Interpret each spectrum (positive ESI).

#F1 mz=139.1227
42.0337(3%) C2H4N+ (loss of C6H11N), 70.0651(7%) C4H8N+ (loss of C4H7N), 78.9344(2%), 92.1104(13%), 98.0963(10%) C6H12N+ (loss of C2H3N), 110.0839(3%), 111.0912(11%) C6H11N2+ (loss of C2H4), 121.0392(3%), 124.0988(4%), 139.1228(100%) C8H15N2+ (precursor)
Ion formula C8H15N2+; adduct and structure open. Confidence 1.00. tR 523 s. CE 50.

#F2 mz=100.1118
55.0540(24%) C4H7+ (loss of C2H7N), 72.0808(10%) C4H10N+ (loss of C2H4), 83.0855(10%) C6H11+ (loss of NH3), 100.1119(100%) C6H14N+ (precursor)
Likely formula C6H13N ([M+H]+, ion C6H14N+). Likely class: Organonitrogen compounds. Confidence 0.88. tR 523 s. CE 50.
Ranked candidates for C6H13N [M+H]+: Cyclohexylamine, NC1CCCCC1 0.12 | 2,2,3,3-tetramethylaziridine, CC1(C)NC1(C)C 0.04 | something else 0.84

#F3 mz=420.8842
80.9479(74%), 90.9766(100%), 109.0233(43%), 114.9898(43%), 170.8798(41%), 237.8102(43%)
Likely inorganic or metal-containing ion. Confidence 0.65. tR 523 s. CE 50.

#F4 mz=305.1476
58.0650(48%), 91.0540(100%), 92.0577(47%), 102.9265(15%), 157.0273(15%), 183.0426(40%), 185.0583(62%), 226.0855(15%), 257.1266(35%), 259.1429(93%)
Losses from the precursor: CH2O2 to 259.1429. Fragments with one fitting formula: 91.0540 C7H7+, 58.0650 C3H8N+. Often a marker: 91.0540 (benzyl or tropylium); isomers are possible. tR 524 s. CE 50.

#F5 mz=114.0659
41.9512(6%), 43.0179(12%) C2H3O+ (loss of C2H5N3), 44.0494(100%) C2H6N+ (loss of C2H2N2O), 70.0649(9%), 72.0806(34%), 86.0601(13%), 114.0664(99%) C4H8N3O+ (precursor)
Likely Creatinine, CN1CC(=O)NC1=N (C4H7N3O, [M+H]+). Likely class: Carboxylic acids and derivatives. Confidence 0.86. tR 524 s. CE 50.
Ranked candidates for C4H7N3O [M+H]+: Creatinine, CN1CC(=O)NC1=N 0.86 | something else 0.14

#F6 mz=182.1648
90.0393(18%), 98.0968(21%) C6H12N+ (loss of C4H8N2), 111.0919(23%) C6H11N2+ (loss of C4H9N), 116.9805(18%), 139.1229(100%) C8H15N2+ (loss of C2H5N)
Likely formula C10H19N3 ([M+H]+, ion C10H20N3+). Confidence 0.79. tR 524 s. CE 50.
Ranked candidates for C10H19N3 [M+H]+: 2-(4,5-diethyl-2-methylimidazol-1-yl)ethanamine, CCc1nc(C)n(CCN)c1CC 0.10 | something else 0.90

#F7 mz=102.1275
46.0650(13%) C2H8N+ (loss of C4H8), 58.0651(8%) C3H8N+ (loss of C3H8), 74.0962(11%) C4H12N+ (loss of C2H4), 79.0439(3%), 102.1275(100%) C6H16N+ (precursor)
Likely Triethylamine, CCN(CC)CC (C6H15N, [M+H]+). Likely class: Organonitrogen compounds. Confidence 0.71. tR 525 s. CE 50.
Ranked candidates for C6H15N [M+H]+: Triethylamine, CCN(CC)CC 0.71 | something else 0.29

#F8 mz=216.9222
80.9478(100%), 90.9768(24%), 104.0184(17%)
Reads as salt cluster ion (C2H2O4ClNa4+). A better scan would help confirm this. Confidence 0.95. The spectrum may be mixed. tR 525 s. CE 50.

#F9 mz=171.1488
46.0651(94%) C2H8N+, 72.0445(100%) C3H6NO+ (loss of C6H13N), 89.0709(68%) C3H9N2O+ (loss of C6H10), 153.9332(30%), 171.1503(42%) C9H19N2O+ (precursor)
Likely formula C9H18N2O ([M+H]+, ion C9H19N2O+). Likely class: Organic carbonic acids and derivatives. Confidence 0.87. tR 525 s. CE 50.
Ranked candidates for C9H18N2O [M+H]+: 3-Cyclohexyl-1,1-dimethylurea, CN(C)C(=O)NC1CCCCC1 0.10 | 1-Cyclohexyl-3-ethylurea, CCNC(=O)NC1CCCCC1 0.05 | something else 0.85

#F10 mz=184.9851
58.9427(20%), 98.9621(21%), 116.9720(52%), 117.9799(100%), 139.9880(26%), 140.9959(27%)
Likely inorganic or metal-containing ion. Confidence 0.80. tR 526 s. CE 50.

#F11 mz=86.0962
44.0495(49%) C2H6N+ (loss of C3H6), 56.9067(13%), 86.0963(100%) C5H12N+ (precursor)
Ion formula C5H12N+; adduct and structure open. A better scan would help confirm this. Confidence 0.98. tR 526 s. CE 50.
Ranked candidates for C5H11N [M+H]+: Piperidine, C1CCNCC1 0.31 | something else 0.69

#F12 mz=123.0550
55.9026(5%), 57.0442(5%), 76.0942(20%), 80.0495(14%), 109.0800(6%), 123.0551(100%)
Ion formula probably C6H7N2O+. tR 526 s. CE 50.

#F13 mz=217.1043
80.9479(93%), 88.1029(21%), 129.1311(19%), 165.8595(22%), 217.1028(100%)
Likely inorganic or metal-containing ion. A better scan would help confirm this. Confidence 0.78. tR 527 s. CE 50.

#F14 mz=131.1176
50.8985(7%), 70.0648(7%) C4H8N+ (loss of C2H7NO), 86.0605(11%) C4H8NO+ (loss of C2H7N), 88.0759(9%) C4H10NO+ (loss of C2H5N), 95.8808(7%), 131.1180(100%) C6H15N2O+ (precursor)
Likely formula C6H14N2O ([M+H]+, ion C6H15N2O+). Confidence 0.81. tR 527 s. CE 50.
Ranked candidates for C6H14N2O [M+H]+: ethylamino butanimidate, CCCC(=N)ONCC 0.13 | 1-Piperazineethanol, OCCN1CCNCC1 0.05 | [1-(3-aminopropyl)aziridin-2-yl]methanol, NCCCN1CC1CO 0.04 | something else 0.78

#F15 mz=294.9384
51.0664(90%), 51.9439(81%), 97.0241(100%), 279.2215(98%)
Reads as salt cluster ion (C4H4O8Na5+). A better scan would help confirm this. Confidence 0.95. tR 527 s. CE 50.

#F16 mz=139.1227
42.0337(4%) C2H4N+ (loss of C6H11N), 70.0649(7%) C4H8N+ (loss of C4H7N), 92.1103(11%), 97.0756(3%) C5H9N2+ (loss of C3H6), 98.0963(8%) C6H12N+ (loss of C2H3N), 111.0915(10%) C6H11N2+ (loss of C2H4), 121.0399(5%), 139.1228(100%) C8H15N2+ (precursor)
Ion formula C8H15N2+; adduct and structure open. Confidence 0.99. tR 528 s. CE 50.

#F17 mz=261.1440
52.0121(22%), 84.0444(60%) C4H6NO+, 86.0964(100%) C5H12N+, 248.3012(22%)
[M+H]+ of C11H20N2O5; a weak lead is Glu-Leu, CC(C)CC(NC(=O)C(N)CCC(=O)O)C(=O)O or something close to it. Likely class: Carboxylic acids and derivatives. Confidence 0.51. tR 528 s. CE 50.
Ranked candidates for C11H20N2O5 [M+H]+: gamma-Glu-Ile, CCC(C)C(NC(=O)CCC(N)C(=O)O)C(=O)O 0.26 | gamma-Glutamylleucine, CC(C)CC(NC(=O)CCC(N)C(=O)O)C(=O)O 0.09 | 2-[[(4S)-4-amino-4-carboxybutanoyl]amino]hexanoic acid, CCCCC(NC(=O)CCC(N)C(=O)O)C(=O)O 0.06 | Glu-Leu, CC(C)CC(NC(=O)C(N)CCC(=O)O)C(=O)O 0.06 | Leu-Glu, CC(C)CC(N)C(=O)NC(CCC(=O)O)C(=O)O 0.03 | something else 0.50

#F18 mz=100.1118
55.0543(22%) C4H7+ (loss of C2H7N), 72.0808(12%) C4H10N+ (loss of C2H4), 83.0856(10%) C6H11+ (loss of NH3), 100.1119(100%) C6H14N+ (precursor)
Likely formula C6H13N ([M+H]+, ion C6H14N+). Likely class: Organonitrogen compounds. Confidence 0.88. tR 528 s. CE 50.
Ranked candidates for C6H13N [M+H]+: Cyclohexylamine, NC1CCCCC1 0.12 | 2,2,3,3-tetramethylaziridine, CC1(C)NC1(C)C 0.04 | something else 0.84

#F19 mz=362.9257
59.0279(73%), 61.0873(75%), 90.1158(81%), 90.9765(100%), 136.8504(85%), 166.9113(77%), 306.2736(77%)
Reads as salt cluster ion (C5HO6F6Na4+). A better scan would help confirm this. Confidence 0.94. tR 528 s. CE 50.

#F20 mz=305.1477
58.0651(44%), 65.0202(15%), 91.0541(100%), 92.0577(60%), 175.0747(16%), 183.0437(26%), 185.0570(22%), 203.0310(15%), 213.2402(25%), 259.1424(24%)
Fragments with one fitting formula: 91.0541 C7H7+, 58.0651 C3H8N+. Often a marker: 91.0541 (benzyl or tropylium); isomers are possible. The spectrum may be mixed. tR 529 s. CE 50.

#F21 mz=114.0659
43.0179(11%) C2H3O+ (loss of C2H5N3), 44.0494(100%) C2H6N+ (loss of C2H2N2O), 58.0651(9%) C3H8N+ (loss of CN2O), 68.0497(8%), 72.0806(39%), 86.0602(8%), 86.0715(8%) C3H8N3+ (loss of CO), 97.0844(7%), 107.8913(6%), 114.0663(83%) C4H8N3O+ (precursor)
Likely Creatinine, CN1CC(=O)NC1=N (C4H7N3O, [M+H]+). Likely class: Carboxylic acids and derivatives. Confidence 0.87. The spectrum may be mixed. tR 529 s. CE 50.
Ranked candidates for C4H7N3O [M+H]+: Creatinine, CN1CC(=O)NC1=N 0.87 | something else 0.13

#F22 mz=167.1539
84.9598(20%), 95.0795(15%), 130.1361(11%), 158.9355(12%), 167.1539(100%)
Ion formula probably C10H19N2+. tR 530 s. CE 50.

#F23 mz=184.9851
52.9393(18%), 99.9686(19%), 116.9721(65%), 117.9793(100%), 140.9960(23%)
Likely inorganic or metal-containing ion. Confidence 0.65. tR 530 s. CE 50.

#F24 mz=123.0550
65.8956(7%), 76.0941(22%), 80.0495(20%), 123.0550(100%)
Ion formula probably C6H7N2O+. tR 531 s. CE 50.

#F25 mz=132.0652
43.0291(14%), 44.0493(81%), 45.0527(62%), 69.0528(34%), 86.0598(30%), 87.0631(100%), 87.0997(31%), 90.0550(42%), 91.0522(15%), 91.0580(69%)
Ion formula C5H10NO3+; adduct and structure open. Much of the strong signal is not assigned to this ion. The spectrum may be mixed. tR 531 s. CE 50.

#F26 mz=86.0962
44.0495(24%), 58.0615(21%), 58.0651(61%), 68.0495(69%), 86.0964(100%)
Likely formula C5H11N ([M+H]+, ion C5H12N+). tR 531 s. CE 50.

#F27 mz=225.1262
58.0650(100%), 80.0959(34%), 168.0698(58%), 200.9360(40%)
Ion formula C8H21N2O3S+; adduct and structure open. A better scan would help confirm this. tR 532 s. CE 50.

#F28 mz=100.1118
55.0543(26%) C4H7+ (loss of C2H7N), 72.0808(12%) C4H10N+ (loss of C2H4), 100.1120(100%) C6H14N+ (precursor)
Likely formula C6H13N ([M+H]+, ion C6H14N+). Confidence 0.87. tR 532 s. CE 50.

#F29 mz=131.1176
43.0291(11%), 44.0494(91%) C2H6N+ (loss of C4H9NO), 68.0495(15%) C4H6N+ (loss of C2H9NO), 70.0651(10%) C4H8N+ (loss of C2H7NO), 86.0601(43%) C4H8NO+ (loss of C2H7N), 86.0967(9%) C5H12N+ (loss of CH3NO), 88.0756(13%) C4H10NO+ (loss of C2H5N), 90.0549(99%), 127.0959(9%), 131.1178(100%) C6H15N2O+ (precursor)
Ion formula C6H15N2O+; adduct and structure open. Confidence 0.98. tR 533 s. CE 50.

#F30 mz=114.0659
43.0178(10%) C2H3O+ (loss of C2H5N3), 44.0494(92%) C2H6N+ (loss of C2H2N2O), 55.0540(5%), 58.0651(11%) C3H8N+ (loss of CN2O), 68.0495(16%), 70.0652(7%), 72.0808(23%), 86.0601(13%), 86.0712(7%) C3H8N3+ (loss of CO), 114.0659(100%) C4H8N3O+ (precursor)
Likely Creatinine, CN1CC(=O)NC1=N (C4H7N3O, [M+H]+). Likely class: Carboxylic acids and derivatives. Confidence 0.87. tR 533 s. CE 50.
Ranked candidates for C4H7N3O [M+H]+: Creatinine, CN1CC(=O)NC1=N 0.87 | something else 0.13

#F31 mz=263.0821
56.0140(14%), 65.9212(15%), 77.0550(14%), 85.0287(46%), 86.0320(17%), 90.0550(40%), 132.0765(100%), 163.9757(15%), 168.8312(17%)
Ion formula C8H20KN2O3S+; adduct and structure open. This ion alone may not settle the call. Much of the strong signal is not assigned to this ion. The spectrum may be mixed. tR 533 s. CE 50.

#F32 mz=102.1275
46.0652(6%) C2H8N+ (loss of C4H8), 58.0650(8%) C3H8N+ (loss of C3H8), 68.9191(3%), 74.0963(12%) C4H12N+ (loss of C2H4), 102.1276(100%) C6H16N+ (precursor)
Likely Triethylamine, CCN(CC)CC (C6H15N, [M+H]+). Likely class: Organonitrogen compounds. Confidence 0.71. tR 534 s. CE 50.
Ranked candidates for C6H15N [M+H]+: Triethylamine, CCN(CC)CC 0.71 | something else 0.29

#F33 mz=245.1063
113.1071(55%) C6H13N2+, 153.1231(32%), 184.0905(100%) C8H14N3S+ (loss of CH3NO2), 200.2064(29%), 216.9058(32%)
Ion formula C9H17N4O2S+; adduct and structure open. A better scan would help confirm this. Confidence 0.93. tR 534 s. CE 50.

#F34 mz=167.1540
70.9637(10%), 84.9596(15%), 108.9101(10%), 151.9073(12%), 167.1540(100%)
Ion formula probably C10H19N2+. tR 534 s. CE 50.

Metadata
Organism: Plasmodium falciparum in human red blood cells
Instrument: Thermo Orbitrap Exploris 240
Material: red blood cells
Strain: PfD7-GFP
Health: infected
Dose: 41 µM
Time: 8 h
Sample: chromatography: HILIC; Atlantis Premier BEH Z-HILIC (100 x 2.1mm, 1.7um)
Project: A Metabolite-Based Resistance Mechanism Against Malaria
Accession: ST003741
